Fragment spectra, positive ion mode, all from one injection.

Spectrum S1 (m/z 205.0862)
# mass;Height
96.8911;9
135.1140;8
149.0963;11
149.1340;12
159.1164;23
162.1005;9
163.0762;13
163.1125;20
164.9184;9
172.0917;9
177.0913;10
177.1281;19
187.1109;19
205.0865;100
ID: Best ion formula, uncertain: C12H13O3+. A better scan would help confirm this. tR 19.8 min.

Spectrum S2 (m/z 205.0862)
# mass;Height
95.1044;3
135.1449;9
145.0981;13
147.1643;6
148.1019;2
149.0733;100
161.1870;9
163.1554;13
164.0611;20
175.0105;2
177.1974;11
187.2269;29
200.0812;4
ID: Best ion formula, uncertain: C12H13O3+. A better scan would help confirm this. Much of the strong signal is not assigned to this ion. tR 19.8 min.

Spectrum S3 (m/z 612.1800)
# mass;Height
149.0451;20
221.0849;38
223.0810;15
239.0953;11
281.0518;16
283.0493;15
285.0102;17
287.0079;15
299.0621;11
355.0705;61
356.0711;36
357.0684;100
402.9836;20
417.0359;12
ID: Small ions: 149.0451 C5H9O5+. tR 20.3 min.

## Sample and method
Acquired on: LTQ Velos ETD
Method: lipidomics LC-MS/MS positive mode
Run type: pooled QC
Study: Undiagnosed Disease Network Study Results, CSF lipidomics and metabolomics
Keywords: metabolomics, lipidomics, rare disease, undiagnosed diseases, cerebrospinal fluid
